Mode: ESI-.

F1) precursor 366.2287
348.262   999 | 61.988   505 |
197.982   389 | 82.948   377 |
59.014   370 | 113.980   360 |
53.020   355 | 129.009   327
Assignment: Composition C20H32NO5-; not identified further. Some main peaks are unassigned, so the spectrum may be mixed. Energy setting: 27.5.

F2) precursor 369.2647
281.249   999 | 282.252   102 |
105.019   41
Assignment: Ion C21H37O5-, likely [M-H]- of C21H38O5; structure open. Confidence 0.89. Energy setting: 27.5.

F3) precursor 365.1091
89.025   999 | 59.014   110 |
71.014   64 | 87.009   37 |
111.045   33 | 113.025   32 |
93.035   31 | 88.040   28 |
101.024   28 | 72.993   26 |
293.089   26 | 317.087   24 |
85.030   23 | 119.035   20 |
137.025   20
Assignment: Ion C14H21O11-, likely [M-H]- of C14H22O11; structure open. Confidence 0.85. Energy setting: 27.5.

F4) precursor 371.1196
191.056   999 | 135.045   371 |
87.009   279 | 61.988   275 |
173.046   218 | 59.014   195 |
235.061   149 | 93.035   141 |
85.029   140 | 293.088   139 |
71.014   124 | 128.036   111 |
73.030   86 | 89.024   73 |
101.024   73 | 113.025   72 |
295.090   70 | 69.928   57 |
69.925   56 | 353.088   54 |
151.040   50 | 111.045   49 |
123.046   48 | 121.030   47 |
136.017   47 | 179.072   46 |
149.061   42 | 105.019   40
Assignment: Tentative composition C13H23O12-. Confidence 0.86. Energy setting: 27.5.

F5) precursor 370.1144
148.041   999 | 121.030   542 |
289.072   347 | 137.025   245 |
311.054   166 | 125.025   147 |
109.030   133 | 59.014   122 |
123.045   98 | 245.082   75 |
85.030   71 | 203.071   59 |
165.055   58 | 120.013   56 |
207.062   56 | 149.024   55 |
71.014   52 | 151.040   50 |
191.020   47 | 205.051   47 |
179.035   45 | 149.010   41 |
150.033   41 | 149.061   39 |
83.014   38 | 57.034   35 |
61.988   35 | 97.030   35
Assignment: Ion C16H20NO9-, likely [M-H]- of C16H21NO9; structure open. Confidence 0.84. Energy setting: 27.5.
Structure candidates for C14H17NO7 [M+CH3COO]-, most likely first: Ehretioside B, N#CCc1ccc(O)cc1OC1OC(CO)C(O)C(O)C1O 0.07; Dhurrin, N#CC(OC1OC(CO)C(O)C(O)C1O)c1ccc(O)cc1 0.05; N#CC(OC1OC(CO)C(O)C(O)C1O)c1cccc(O)c1 0.04; something else 0.84

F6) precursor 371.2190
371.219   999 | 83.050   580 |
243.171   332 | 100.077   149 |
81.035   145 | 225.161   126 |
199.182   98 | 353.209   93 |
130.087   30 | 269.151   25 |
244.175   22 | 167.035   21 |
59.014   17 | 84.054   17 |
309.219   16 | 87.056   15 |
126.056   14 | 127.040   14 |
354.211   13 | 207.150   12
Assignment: Likely O=C(O)CCCCC(=O)NCCCCCCNC(=O)CCCCC(=O)O (C18H32N2O6, [M-H]-). Confidence 0.78. Energy setting: 27.5.
Structure candidates for C18H32N2O6 [M-H]-, most likely first: O=C(O)CCCCC(=O)NCCCCCCNC(=O)CCCCC(=O)O 0.78; something else 0.22

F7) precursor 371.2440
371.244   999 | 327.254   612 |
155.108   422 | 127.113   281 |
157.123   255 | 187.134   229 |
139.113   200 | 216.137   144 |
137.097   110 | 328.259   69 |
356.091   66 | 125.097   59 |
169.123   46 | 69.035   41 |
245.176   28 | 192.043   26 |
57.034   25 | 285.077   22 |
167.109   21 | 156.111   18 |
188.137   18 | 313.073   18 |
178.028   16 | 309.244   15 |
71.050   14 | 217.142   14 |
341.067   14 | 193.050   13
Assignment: Ion C20H35O6-, likely [M-H]- of C20H36O6; structure open. Confidence 0.87. Energy setting: 27.5.

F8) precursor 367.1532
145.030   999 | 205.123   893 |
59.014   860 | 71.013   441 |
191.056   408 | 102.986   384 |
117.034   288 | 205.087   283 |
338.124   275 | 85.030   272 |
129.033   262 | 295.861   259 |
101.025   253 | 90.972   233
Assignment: Tentative formulas, best first: C15H28O8P- (76% of fragment height). If right, neutral C15H29O8P, [M-H]-. Low-mass fragments fit 85.030 C4H5O2-, 71.013 C3H3O2-, 59.014 C2H3O2-. Energy setting: 27.5.

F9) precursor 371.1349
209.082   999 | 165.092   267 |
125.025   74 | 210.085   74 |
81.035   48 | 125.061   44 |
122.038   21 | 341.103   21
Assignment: [M-H]- of C17H24O9; a weak lead is 1-[(3-methylbutanoyl)phloroglucinyl]-glucopyranoside, CC(C)CC(=O)c1c(O)cc(O)cc1OC1OC(CO)C(O)C(O)C1O or something close to it. Confidence 0.51. Energy setting: 27.5.
Structure candidates for C17H24O9 [M-H]-, most likely first: 1-[(pentanoyl)-phloroglucinyl]-glucopyranoside, CCCCC(=O)c1c(O)cc(O)cc1OC1OC(CO)C(O)C(O)C1O 0.06; 1-[(3-methylbutanoyl)phloroglucinyl]-glucopyranoside, CC(C)CC(=O)c1c(O)cc(O)cc1OC1OC(CO)C(O)C(O)C1O 0.04; something else 0.90

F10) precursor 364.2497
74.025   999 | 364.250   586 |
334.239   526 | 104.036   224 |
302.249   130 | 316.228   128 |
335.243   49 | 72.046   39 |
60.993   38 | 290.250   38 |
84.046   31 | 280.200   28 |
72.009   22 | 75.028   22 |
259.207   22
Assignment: A weak lead: FA 18:3 amide of serine, C21H35NO4, [M-H]-. Confidence 0.66. Energy setting: 27.5.

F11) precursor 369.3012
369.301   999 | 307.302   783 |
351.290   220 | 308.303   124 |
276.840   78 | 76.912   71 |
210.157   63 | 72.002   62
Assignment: Tentative formulas, best first: C22H41O4- (49% of fragment height). If right, neutral C22H42O4, [M-H]-. Energy setting: 27.5.

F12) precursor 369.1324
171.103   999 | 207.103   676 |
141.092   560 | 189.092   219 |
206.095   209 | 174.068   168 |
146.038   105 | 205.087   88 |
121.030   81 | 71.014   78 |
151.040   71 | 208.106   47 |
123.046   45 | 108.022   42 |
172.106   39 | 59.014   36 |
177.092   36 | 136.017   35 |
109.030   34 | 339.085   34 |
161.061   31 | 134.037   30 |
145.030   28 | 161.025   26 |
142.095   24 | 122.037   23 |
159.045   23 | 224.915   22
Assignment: Tentative formulas, best first: C14H26O9P- (94% of fragment height). Low-mass fragments fit 171.103 C9H15O3-, 141.092 C8H13O2-, 71.014 C3H3O2-. Energy setting: 27.5.

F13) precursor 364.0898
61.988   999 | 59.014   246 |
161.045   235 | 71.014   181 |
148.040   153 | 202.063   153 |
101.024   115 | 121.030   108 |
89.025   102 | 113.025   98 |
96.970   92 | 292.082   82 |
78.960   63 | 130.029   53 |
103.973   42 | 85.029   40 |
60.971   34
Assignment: Low-mass fragments fit 101.024 C4H5O3-, 71.014 C3H3O2-, 59.014 C2H3O2-. Energy setting: 27.5.

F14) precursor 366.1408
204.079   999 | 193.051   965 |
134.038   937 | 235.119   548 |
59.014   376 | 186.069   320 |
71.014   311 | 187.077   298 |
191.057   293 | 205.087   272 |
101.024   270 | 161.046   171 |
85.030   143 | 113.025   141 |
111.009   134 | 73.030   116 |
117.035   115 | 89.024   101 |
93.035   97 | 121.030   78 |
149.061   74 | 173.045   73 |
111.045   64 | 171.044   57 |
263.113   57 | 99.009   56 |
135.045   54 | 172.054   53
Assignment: Tentative composition C14H24NO10-. Confidence 0.58. Energy setting: 27.5.
Structure candidates for C14H25NO10 [M-H]-, most likely first: CC(=O)NC1C(O)OC(CO)C(O)C1OC1OC(C)C(O)C(O)C1O 0.15; Casuarine 6-glucoside, OCC1OC(OC2CN3C(CO)C(O)C(O)C3C2O)C(O)C(O)C1O 0.10; beta-Fucp-(1->6)-GlcNAc, CC(=O)NC1C(O)OC(COC2OC(C)C(O)C(O)C2O)C(O)C1O 0.04; alpha-Fucp-(1->4)-GlcpNAc, CC(=O)NC1C(O)OC(CO)C(OC2OC(C)C(O)C(O)C2O)C1O 0.04; something else 0.67

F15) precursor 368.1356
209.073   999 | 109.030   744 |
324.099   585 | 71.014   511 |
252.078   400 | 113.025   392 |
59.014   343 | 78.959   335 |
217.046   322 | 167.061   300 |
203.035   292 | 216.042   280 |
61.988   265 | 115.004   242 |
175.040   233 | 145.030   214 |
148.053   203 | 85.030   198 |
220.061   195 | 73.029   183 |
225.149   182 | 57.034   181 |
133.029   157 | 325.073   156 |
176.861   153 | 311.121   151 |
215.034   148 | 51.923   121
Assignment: Low-mass fragments fit 113.025 C5H5O3-, 109.030 C6H5O2-, 71.014 C3H3O2-. Energy setting: 27.5.

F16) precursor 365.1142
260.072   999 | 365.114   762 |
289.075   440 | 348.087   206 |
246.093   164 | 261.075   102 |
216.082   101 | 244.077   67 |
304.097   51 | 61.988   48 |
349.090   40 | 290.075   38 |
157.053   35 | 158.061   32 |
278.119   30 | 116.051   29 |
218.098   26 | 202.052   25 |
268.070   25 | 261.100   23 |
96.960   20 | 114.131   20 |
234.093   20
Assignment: Ion C20H17N2O5-, likely [M-H]- of C20H18N2O5; structure open. Confidence 0.81. Energy setting: 27.5.

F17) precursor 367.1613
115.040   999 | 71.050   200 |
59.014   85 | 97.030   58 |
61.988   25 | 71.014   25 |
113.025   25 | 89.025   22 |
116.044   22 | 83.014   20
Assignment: Ion C15H27O10-, likely [M-H]- of C15H28O10; structure open. Confidence 0.80. Energy setting: 27.5.

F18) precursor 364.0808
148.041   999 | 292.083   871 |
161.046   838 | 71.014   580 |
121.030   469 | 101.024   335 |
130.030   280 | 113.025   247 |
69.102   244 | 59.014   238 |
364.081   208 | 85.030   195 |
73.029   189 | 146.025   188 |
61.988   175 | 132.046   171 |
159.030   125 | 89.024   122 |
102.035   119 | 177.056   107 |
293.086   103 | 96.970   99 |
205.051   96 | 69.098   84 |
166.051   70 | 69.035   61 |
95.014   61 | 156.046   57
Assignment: Tentative composition C14H19ClNO8-. Confidence 0.83. Energy setting: 27.5.

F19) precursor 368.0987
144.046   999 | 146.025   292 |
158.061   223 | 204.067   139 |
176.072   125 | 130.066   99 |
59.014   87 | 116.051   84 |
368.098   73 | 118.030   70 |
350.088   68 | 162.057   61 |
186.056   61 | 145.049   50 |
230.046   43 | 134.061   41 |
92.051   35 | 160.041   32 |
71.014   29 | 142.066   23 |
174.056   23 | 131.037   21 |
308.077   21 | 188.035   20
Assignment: [M-H]- of C16H19NO9; a weak lead is O=C(O)CC1(O)C(=O)N(C2OC(CO)C(O)C(O)C2O)c2ccccc21 or something close to it. Confidence 0.52. Energy setting: 27.5.
Structure candidates for C16H19NO9 [M-H]-, most likely first: O=C(O)CC1(O)C(=O)N(C2OC(CO)C(O)C(O)C2O)c2ccccc21 0.42; something else 0.58

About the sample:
Organism listed for the study: Clematis chinensis
MS platform: Q Exactive
Dataset: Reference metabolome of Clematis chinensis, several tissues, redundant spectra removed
